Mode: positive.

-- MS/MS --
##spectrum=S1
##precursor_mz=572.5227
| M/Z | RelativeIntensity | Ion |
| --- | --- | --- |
| 86.0621 | 6 |  |
| 97.0919 | 6 |  |
| 142.9448 | 8 |  |
| 164.9154 | 7 |  |
| 252.2655 | 14 |  |
| 264.2675 | 41 | C18H34N+ |
| 265.2574 | 18 |  |
| 270.2822 | 16 | C17H36NO+ |
| 282.2772 | 100 | C18H36NO+ |
| 283.2670 | 9 |  |
| 300.2857 | 12 |  |
| 301.2937 | 6 |  |
| 554.5023 | 8 |  |
| 555.5165 | 7 |  |
Result: Ion formula probably C34H70NO5+. Confidence 0.77. Observed at 650 s.

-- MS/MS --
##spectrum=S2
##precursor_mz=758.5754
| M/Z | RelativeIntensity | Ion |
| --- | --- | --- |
| 184.0738 | 17 |  |
| 377.2686 | 30 | C23H37O4+ |
| 378.2725 | 9 |  |
| 401.2686 | 100 |  |
| 402.2718 | 33 |  |
| 403.2761 | 6 |  |
Result: Ion formula probably C42H81NO8P+. This scan alone may not settle the call. Confidence 0.67. Observed at 467 s.

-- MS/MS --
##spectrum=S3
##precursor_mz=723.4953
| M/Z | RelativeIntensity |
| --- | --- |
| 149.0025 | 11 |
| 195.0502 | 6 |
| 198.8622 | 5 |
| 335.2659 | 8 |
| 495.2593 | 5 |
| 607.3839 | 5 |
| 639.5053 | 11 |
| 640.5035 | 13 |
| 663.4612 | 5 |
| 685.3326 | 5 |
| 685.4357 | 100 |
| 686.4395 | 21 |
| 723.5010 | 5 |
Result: Ion formula probably C39H73NaO8P+. Some main peaks are unassigned, so the spectrum may be mixed. Observed at 704 s.

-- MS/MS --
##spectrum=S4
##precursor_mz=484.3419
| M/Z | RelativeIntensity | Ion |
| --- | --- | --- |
| 98.9849 | 7 | H4O4P+ |
| 109.0960 | 8 |  |
| 127.0166 | 34 |  |
| 137.0964 | 6 | C9H13O+ |
| 137.1376 | 8 |  |
| 147.1094 | 6 |  |
| 149.1281 | 5 |  |
| 155.0102 | 37 | C3H8O5P+ |
| 157.0981 | 5 |  |
| 183.0419 | 67 | C5H12O5P+ |
| 184.0444 | 9 |  |
| 201.0551 | 34 |  |
| 341.3078 | 100 | C21H41O3+ |
| 342.3073 | 15 |  |
Result: Ion C23H51NO7P+, likely [M+NH4]+ of C23H47O7P; structure open. Likely class: Glycerophospholipids. Confidence 0.87. Observed at 539 s.
Possible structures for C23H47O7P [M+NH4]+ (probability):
- CCCCCCCCCCCCCCCCCC(=O)OCC(O)COP(=O)(O)OCC (in silico) 0.20
- something else 0.80

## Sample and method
Organism: Mus musculus
Instrument: maXis
Sample metadata: health: healthy; extract: methanol-water (7:3); method: C18 reverse phase, ESI positive, maXis Impact HD; background: antibiotic treated (ampicillin, vancomycin, neomycin, metronidazole); treatment: gavage of Tyrosocholic acid; material: jejunum
Title: Antibiotic Mice All Tissue
